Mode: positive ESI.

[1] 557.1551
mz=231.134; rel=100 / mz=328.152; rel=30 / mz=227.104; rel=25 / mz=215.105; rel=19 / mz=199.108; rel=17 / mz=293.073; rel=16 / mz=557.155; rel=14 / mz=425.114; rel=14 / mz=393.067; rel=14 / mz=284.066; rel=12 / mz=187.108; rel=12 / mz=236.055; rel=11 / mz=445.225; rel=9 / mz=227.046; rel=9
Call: Losses from the precursor: C5H8O4 to 425.114. No confident formula. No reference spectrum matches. It comes off at 170 s.

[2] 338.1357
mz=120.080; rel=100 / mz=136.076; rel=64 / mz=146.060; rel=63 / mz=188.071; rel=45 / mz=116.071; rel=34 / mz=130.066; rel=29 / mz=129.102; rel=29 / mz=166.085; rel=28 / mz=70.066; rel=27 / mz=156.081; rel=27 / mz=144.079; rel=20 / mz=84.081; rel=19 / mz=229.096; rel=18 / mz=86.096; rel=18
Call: Ion formula probably C15H20N3O6+. This scan alone may not settle the call. It comes off at 184 s.
Annotated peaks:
- 70.066 C4H8N+
- 84.081 C5H10N+
- 86.096 C5H12N+
- 116.071 C5H10NO2+
- 120.080 C8H10N+
- 129.102 C6H13N2O+
- 130.066 C9H8N+
- 136.076 C8H10NO+
- 144.079 C10H10N+ (loss of C5H10N2O6)
- 146.060 C9H8NO+ (loss of C6H12N2O5)
- 156.081 C11H10N+ (loss of C4H10N2O6)
- 166.085 C9H12NO2+ (loss of C6H8N2O4)
- 188.071 C11H10NO2+ (loss of C4H10N2O4)
- 229.096 C13H13N2O2+ (loss of C2H7NO4)
Candidates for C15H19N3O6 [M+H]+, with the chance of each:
- Asp-Gly-Phe, NC(CC(=O)O)C(=O)NCC(=O)NC(Cc1ccccc1)C(=O)O (11%)
- Gly-Asp-Phe, NCC(=O)NC(CC(=O)O)C(=O)NC(Cc1ccccc1)C(=O)O (5%)
- none of these (84%)

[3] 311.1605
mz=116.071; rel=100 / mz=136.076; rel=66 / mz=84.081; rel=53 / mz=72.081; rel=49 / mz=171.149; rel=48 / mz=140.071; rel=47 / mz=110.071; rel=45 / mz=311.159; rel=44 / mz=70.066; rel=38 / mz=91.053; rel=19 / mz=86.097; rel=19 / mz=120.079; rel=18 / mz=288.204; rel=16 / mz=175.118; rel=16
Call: Ion formula probably C15H23N2O5+. The call may need more than this one scan. It comes off at 187 s.
Annotated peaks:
- 70.066 C4H8N+
- 72.081 C4H10N+
- 84.081 C5H10N+
- 86.097 C5H12N+
- 91.053 C7H7+
- 116.071 C5H10NO2+ (loss of C10H13NO3)
- 120.079 C8H10N+ (loss of C7H13NO5)
- 136.076 C8H10NO+ (loss of C7H13NO4)
- 140.071 C7H10NO2+ (loss of C8H13NO3)
- 171.149 C9H19N2O+ (loss of C6H4O4)
- 311.159 C15H23N2O5+ precursor

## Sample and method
Organism: Acinonyx jubatus
Acquired on: maXis
Preparation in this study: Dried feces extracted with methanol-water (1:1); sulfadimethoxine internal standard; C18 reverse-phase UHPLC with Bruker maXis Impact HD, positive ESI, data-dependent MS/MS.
Run details: treatment: original diet (Special Beef); health: healthy; method: C18 positive ESI maXis; material: feces
Dataset: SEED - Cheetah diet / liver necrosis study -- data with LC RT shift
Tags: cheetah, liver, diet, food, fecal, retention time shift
